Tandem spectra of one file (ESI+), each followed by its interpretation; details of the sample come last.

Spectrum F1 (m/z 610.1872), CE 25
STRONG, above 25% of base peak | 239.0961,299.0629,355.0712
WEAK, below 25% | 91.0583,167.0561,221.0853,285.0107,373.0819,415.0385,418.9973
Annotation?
Reads as siloxane background ion. RT 1045 s.

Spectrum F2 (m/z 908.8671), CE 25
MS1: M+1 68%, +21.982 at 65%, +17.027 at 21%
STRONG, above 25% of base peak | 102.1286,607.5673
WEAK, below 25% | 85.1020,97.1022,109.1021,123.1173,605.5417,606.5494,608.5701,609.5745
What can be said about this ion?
Composition C57H114NO6+; not identified further. RT 1045 s.

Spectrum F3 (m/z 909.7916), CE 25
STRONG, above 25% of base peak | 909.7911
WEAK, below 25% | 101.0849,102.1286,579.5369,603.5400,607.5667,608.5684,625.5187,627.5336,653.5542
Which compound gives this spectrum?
Composition C57H106NaO6+; not identified further. This ion alone may not settle the call. The spectrum may be mixed. RT 1046 s.

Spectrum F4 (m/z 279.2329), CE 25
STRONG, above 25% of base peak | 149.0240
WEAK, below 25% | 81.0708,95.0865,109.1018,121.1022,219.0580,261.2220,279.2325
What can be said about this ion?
Composition C18H31O2+; not identified further. Some main peaks are unassigned, so the spectrum may be mixed. The spectrum may be mixed. RT 1046 s.

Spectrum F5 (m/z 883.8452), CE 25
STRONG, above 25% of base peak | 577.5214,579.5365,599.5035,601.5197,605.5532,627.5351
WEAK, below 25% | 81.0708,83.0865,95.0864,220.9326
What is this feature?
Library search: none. No formula scored well. Low-mass fragments fit 95.0864 C7H11+, 83.0865 C6H11+, 81.0708 C6H9+. The spectrum may be mixed. RT 1046 s.

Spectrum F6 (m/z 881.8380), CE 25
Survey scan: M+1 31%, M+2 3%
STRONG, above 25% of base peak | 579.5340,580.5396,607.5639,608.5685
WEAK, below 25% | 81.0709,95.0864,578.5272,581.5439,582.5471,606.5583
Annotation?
Tentative composition C55H110NO6+. The selected precursor is its M+1 isotope peak. RT 1047 s.

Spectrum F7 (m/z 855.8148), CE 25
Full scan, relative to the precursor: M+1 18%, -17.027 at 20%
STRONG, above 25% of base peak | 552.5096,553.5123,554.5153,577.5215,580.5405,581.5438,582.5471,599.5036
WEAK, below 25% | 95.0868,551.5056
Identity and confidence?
Composition C52H107N2O6+; not identified further. This ion alone may not settle the call. RT 1047 s.

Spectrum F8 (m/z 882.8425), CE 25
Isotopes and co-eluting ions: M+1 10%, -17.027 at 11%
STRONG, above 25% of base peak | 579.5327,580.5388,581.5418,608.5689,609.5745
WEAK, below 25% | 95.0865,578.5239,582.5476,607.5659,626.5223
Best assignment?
Tentative composition C55H110NO6+. The selected precursor is its M+2 isotope peak. RT 1047 s.

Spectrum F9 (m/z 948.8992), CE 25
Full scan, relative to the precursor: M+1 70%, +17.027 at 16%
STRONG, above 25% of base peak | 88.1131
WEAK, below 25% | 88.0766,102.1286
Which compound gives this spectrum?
Tentative composition C60H118NO6+. RT 1048 s.

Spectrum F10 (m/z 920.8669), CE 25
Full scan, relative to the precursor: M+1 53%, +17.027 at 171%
STRONG, above 25% of base peak | 88.1130
WEAK, below 25% | 83.0865 [C6H11+],95.0861 [C7H11+],102.1289,604.5388,605.5450,619.5631,620.5710,621.5737,632.5759
What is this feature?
Tentative composition C58H114NO6+. RT 1049 s.

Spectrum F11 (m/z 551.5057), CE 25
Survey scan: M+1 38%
STRONG, above 25% of base peak | 551.5059 [C35H67O4+ precursor]
WEAK, below 25% | 81.0708 [C6H9+],83.0864 [C6H11+],85.1022 [C6H13+],95.0865 [C7H11+],97.1021 [C7H13+],109.1020 [C8H13+],123.1175 [C9H15+],239.2379,495.2699
Which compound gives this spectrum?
Composition C35H67O4+; not identified further. Class: Glycerolipids. RT 1049 s.

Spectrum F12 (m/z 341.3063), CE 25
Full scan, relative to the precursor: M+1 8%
STRONG, above 25% of base peak | 81.0710 [C6H9+],83.0863 [C6H11+],95.0863 [C7H11+],97.1021 [C7H13+],109.1019 [C8H13+],111.1176 [C8H15+],245.2270,263.2382 [C18H31O+ loss of C3H10O2],299.2590,341.3061 [C21H41O3+ precursor]
Best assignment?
Composition C21H41O3+; not identified further. May be an in-source fragment. RT 1049 s.

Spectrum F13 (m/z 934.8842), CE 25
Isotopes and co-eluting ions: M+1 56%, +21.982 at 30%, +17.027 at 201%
STRONG, above 25% of base peak | 102.1286
WEAK, below 25% | 85.1019 [C6H13+],88.1127,95.0861,198.9440,261.8503
What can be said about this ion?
Composition C59H116NO6+; not identified further. Class: Glycerolipids. This scan alone may not settle the call. RT 1050 s.

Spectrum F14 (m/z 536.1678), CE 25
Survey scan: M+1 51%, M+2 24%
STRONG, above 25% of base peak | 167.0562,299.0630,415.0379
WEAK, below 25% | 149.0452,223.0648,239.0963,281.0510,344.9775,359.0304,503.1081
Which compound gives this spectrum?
Reads as siloxane background ion. RT 1050 s.

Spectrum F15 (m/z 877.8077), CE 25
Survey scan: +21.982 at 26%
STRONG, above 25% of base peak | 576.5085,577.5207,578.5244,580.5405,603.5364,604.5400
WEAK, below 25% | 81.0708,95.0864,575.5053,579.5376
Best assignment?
Composition C55H106NO6+; not identified further. The selected precursor is its M+1 isotope peak. RT 1051 s.

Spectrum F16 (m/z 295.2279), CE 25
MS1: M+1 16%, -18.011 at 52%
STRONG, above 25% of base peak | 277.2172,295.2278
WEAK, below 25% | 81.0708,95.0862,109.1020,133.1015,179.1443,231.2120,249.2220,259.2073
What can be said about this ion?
Ion C18H31O3+, likely [M+H]+ of C18H30O3; structure open. RT 1051 s.

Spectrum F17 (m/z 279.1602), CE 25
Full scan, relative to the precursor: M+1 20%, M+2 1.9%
STRONG, above 25% of base peak | 149.0240 [C8H5O3+]
WEAK, below 25% | 81.0708,95.0863 [C7H11+],109.1020,121.1021,219.0577,261.2220
What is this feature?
Ion C16H23O4+, likely [M+H]+ of C16H22O4; structure open. Class: Benzene and substituted derivatives. RT 1052 s.
Ranked candidates for C16H22O4 [M+H]+: Dibutyl phthalate, CCCCOC(=O)c1ccccc1C(=O)OCCCC (0.30); Diisobutyl phthalate, CC(C)COC(=O)c1ccccc1C(=O)OCC(C)C (0.07); MEHP, CCCCC(CC)COC(=O)c1ccccc1C(=O)O (0.05); not listed (0.58)

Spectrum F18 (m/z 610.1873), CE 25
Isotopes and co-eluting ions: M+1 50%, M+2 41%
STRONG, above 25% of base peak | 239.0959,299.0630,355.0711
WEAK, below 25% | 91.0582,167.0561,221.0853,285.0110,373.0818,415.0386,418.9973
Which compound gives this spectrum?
Reads as siloxane background ion. RT 1052 s.

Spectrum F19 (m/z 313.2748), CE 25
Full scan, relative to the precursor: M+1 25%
STRONG, above 25% of base peak | 271.2277,313.2747 [C19H37O3+ precursor]
WEAK, below 25% | 81.0709 [C6H9+],83.0864 [C6H11+],85.1020 [C6H13+],95.0865 [C7H11+],97.1020 [C7H13+],109.1021 [C8H13+],123.1180 [C9H15+],217.1963 [C16H25+ loss of C3H12O3]
Which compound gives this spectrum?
Composition C19H37O3+; not identified further. May be an in-source fragment. RT 1052 s.

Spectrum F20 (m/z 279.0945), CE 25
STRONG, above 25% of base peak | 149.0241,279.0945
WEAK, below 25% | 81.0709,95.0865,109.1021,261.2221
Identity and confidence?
Tentative composition C18H16OP+. This scan alone may not settle the call. Some main peaks are unassigned, so the spectrum may be mixed. The spectrum may be mixed. RT 1053 s.

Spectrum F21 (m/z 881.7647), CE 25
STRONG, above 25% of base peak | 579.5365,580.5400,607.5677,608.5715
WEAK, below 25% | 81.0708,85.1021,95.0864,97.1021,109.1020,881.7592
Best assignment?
Composition C55H102NaO6+; not identified further. The spectrum may be mixed. RT 1053 s.

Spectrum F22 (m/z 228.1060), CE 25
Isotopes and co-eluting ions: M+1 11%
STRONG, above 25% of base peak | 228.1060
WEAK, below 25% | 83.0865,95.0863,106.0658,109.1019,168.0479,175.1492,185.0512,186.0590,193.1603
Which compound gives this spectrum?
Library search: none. No formula scored well. Mass differences fit C3H6 to 186.0590. Low-mass fragments fit 109.1019 C8H13+, 106.0658 C7H8N+, 95.0863 C7H11+, 83.0865 C6H11+. RT 1054 s.

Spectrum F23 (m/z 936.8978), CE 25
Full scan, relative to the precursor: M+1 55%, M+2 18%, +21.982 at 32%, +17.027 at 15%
STRONG, above 25% of base peak | 102.1287
WEAK, below 25% | 85.1021 [C6H13+],88.1130,579.5332,605.5464,634.5830,635.5946,636.5960 [C40H78NO4+],637.5939
Annotation?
Composition C59H118NO6+; not identified further. Class: Glycerolipids. This scan alone may not settle the call. RT 1054 s.

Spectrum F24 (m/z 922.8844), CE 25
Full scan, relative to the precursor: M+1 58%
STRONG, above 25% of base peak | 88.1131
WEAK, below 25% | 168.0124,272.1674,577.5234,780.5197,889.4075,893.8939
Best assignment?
Tentative composition C58H116NO6+. RT 1055 s.

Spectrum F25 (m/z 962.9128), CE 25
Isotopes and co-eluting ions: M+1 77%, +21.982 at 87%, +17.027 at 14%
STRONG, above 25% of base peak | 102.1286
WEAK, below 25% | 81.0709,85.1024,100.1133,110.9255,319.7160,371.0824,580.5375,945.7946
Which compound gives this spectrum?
Tentative composition C61H120NO6+. RT 1055 s.

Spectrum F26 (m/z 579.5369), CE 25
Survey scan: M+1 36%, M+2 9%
STRONG, above 25% of base peak | 579.5370 [C37H71O4+ precursor]
WEAK, below 25% | 81.0708 [C6H9+],83.0865 [C6H11+],85.1021 [C6H13+],95.0864 [C7H11+],97.1021 [C7H13+],109.1020 [C8H13+],123.1176 [C9H15+],239.2379,267.2693
Which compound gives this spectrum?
Ion C37H71O4+, likely [M+H-H2O]+ of C37H72O5; structure open. Class: Glycerolipids. RT 1055 s.

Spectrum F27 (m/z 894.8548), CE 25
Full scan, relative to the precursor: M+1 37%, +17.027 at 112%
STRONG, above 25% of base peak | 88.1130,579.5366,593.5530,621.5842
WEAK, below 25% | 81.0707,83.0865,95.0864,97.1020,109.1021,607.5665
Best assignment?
Composition C56H112NO6+; not identified further. RT 1057 s.

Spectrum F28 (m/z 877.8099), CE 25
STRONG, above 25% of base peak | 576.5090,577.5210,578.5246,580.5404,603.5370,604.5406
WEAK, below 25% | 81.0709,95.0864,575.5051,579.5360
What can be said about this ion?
Composition C55H106NO6+; not identified further. The selected precursor is its M+1 isotope peak. RT 1058 s.

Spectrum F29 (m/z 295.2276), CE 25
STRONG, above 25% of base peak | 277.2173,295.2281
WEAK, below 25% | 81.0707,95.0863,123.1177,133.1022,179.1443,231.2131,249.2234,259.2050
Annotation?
Composition C18H31O3+; not identified further. RT 1058 s.

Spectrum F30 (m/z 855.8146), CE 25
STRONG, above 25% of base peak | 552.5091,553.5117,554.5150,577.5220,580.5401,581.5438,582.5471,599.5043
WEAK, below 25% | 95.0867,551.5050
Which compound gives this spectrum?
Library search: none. No formula scored well. Low-mass fragments fit 95.0867 C7H11+. RT 1058 s.

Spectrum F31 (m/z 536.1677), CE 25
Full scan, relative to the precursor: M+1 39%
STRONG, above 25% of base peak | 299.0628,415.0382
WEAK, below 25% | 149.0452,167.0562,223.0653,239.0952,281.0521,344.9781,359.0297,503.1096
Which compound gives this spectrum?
Reads as siloxane background ion. RT 1058 s.

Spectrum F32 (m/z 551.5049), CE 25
STRONG, above 25% of base peak | 551.5054 [C35H67O4+ precursor]
WEAK, below 25% | 81.0708 [C6H9+],83.0864 [C6H11+],85.1022 [C6H13+],95.0864 [C7H11+],97.1021 [C7H13+],109.1020 [C8H13+],123.1175 [C9H15+],239.2382 [C16H31O+],495.2660
Which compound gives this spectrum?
Composition C35H67O4+; not identified further. Class: Glycerolipids. RT 1059 s.

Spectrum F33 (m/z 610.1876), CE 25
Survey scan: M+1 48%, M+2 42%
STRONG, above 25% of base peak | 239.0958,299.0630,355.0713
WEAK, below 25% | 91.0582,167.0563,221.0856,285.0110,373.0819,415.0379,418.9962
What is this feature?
Reads as siloxane background ion. RT 1060 s.

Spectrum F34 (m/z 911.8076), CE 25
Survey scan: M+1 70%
STRONG, above 25% of base peak | 911.8083 [C57H108NaO6+ precursor]
WEAK, below 25% | 95.0867 [C7H11+],102.1289,227.9399,227.9678,605.5524 [C37H74NaO4+],607.5685 [C37H76NaO4+],627.5369 [C39H72NaO4+],629.5521 [C39H74NaO4+],655.5699 [C41H76NaO4+]
What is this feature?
Ion C57H108NaO6+, likely [M+Na]+ of C57H108O6; structure open. Class: Glycerolipids. RT 1061 s.

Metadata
Organism or sample type: Mus musculus
Instrument: Thermo Q Exactive Plus Orbitrap
Study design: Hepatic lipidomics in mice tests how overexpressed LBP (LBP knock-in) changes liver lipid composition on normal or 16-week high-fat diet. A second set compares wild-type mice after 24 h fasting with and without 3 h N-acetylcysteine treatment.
Treatment: high-fat diet
Method: positive mode, reversed phase C18
Material: liver
Genotype: wild type
Time: 16 weeks
Study: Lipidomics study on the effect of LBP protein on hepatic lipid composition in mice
